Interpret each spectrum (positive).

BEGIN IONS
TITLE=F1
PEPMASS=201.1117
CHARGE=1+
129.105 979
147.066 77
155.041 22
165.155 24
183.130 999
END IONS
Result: Ion formula probably C10H17O4+. This scan alone may not settle the call. Much of the strong signal is not assigned to this ion. Observed at 390 s.

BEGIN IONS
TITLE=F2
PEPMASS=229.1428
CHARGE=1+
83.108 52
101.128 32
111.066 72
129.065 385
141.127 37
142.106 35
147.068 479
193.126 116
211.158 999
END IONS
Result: Ion formula probably C12H21O4+. This scan alone may not settle the call. Much of the strong signal is not assigned to this ion. Observed at 387 s.

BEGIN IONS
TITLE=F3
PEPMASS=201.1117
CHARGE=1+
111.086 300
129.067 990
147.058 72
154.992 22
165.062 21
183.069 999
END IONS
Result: Ion formula probably C10H17O4+. This scan alone may not settle the call. Much of the strong signal is not assigned to this ion. Observed at 392 s.

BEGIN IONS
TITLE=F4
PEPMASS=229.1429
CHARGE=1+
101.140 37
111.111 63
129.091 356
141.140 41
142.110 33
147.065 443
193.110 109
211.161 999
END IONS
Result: Ion formula probably C12H21O4+. This scan alone may not settle the call. Much of the strong signal is not assigned to this ion. Observed at 389 s.

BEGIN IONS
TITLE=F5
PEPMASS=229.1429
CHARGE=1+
111.110 71
129.093 362
141.126 43
142.127 24
147.079 422
193.115 109
211.132 999 C12H19O3+
END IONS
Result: Ion formula probably C12H21O4+. This scan alone may not settle the call. Observed at 392 s.

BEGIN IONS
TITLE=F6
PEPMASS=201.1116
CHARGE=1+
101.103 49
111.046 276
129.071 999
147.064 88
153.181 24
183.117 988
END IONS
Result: Ion formula probably C10H17O4+. This scan alone may not settle the call. Much of the strong signal is not assigned to this ion. Observed at 383 s.

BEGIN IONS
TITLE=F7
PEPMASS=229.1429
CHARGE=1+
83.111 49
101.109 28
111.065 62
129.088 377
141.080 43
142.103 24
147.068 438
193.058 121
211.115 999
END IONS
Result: Ion formula probably C12H21O4+. This scan alone may not settle the call. Much of the strong signal is not assigned to this ion. Observed at 391 s.

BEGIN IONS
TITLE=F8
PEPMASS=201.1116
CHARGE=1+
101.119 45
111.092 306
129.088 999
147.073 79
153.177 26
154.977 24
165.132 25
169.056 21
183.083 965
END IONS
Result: Ion formula probably C10H17O4+. This scan alone may not settle the call. Much of the strong signal is not assigned to this ion. Observed at 388 s.

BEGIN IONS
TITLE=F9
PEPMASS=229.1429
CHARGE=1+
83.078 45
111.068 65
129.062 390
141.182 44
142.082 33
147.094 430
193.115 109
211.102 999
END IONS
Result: Ion formula probably C12H21O4+. This scan alone may not settle the call. Much of the strong signal is not assigned to this ion. Observed at 390 s.

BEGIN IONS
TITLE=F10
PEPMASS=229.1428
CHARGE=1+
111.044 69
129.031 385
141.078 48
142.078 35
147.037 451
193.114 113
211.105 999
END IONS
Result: Ion formula probably C12H21O4+. This scan alone may not settle the call. Much of the strong signal is not assigned to this ion. Observed at 386 s.

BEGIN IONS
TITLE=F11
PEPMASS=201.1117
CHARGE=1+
111.128 277
129.129 998 C8H17O+
147.099 61
155.071 25
165.171 23
169.128 25
183.102 999 C10H15O3+
END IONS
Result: Ion formula probably C10H17O4+. Observed at 382 s.

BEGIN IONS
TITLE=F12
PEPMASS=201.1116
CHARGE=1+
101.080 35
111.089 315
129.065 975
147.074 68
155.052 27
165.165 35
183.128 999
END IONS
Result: Ion formula probably C10H17O4+. This scan alone may not settle the call. Much of the strong signal is not assigned to this ion. Observed at 389 s.

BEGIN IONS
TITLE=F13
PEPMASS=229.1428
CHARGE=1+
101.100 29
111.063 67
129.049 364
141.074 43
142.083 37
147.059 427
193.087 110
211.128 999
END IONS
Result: Ion formula probably C12H21O4+. This scan alone may not settle the call. Much of the strong signal is not assigned to this ion. Observed at 383 s.

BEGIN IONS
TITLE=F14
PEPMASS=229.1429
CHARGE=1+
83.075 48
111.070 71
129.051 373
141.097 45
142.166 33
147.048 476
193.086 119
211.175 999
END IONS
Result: Ion formula probably C12H21O4+. This scan alone may not settle the call. Much of the strong signal is not assigned to this ion. Observed at 393 s.

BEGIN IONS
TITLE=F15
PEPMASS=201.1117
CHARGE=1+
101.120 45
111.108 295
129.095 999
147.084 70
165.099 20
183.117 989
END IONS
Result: Ion formula probably C10H17O4+. This scan alone may not settle the call. Much of the strong signal is not assigned to this ion. Observed at 385 s.

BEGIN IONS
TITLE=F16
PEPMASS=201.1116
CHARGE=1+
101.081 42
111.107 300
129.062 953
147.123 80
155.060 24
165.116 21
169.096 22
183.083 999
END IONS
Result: Ion formula probably C10H17O4+. This scan alone may not settle the call. Much of the strong signal is not assigned to this ion. Observed at 384 s.

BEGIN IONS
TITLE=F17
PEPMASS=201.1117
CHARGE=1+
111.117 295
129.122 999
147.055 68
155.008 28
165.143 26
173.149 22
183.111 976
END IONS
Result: Ion formula probably C10H17O4+. This scan alone may not settle the call. Much of the strong signal is not assigned to this ion. Observed at 391 s.

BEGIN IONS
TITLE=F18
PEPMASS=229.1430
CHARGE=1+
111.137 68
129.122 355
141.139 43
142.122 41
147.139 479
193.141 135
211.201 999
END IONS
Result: Ion formula probably C12H21O4+. This scan alone may not settle the call. Much of the strong signal is not assigned to this ion. Observed at 385 s.

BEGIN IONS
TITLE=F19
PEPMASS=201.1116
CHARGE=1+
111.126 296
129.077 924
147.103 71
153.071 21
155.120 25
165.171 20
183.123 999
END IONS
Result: Ion formula probably C10H17O4+. This scan alone may not settle the call. Much of the strong signal is not assigned to this ion. Observed at 394 s.

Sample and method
Organism or sample type: Homo sapiens
Mass spectrometer: LTQ Orbitrap Velos (Thermo Scientific)
Study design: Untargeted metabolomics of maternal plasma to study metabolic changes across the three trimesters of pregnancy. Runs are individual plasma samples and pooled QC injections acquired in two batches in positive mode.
Material: maternal plasma
Title: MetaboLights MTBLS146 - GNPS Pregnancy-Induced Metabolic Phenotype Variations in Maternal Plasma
Tags: Homo sapiens
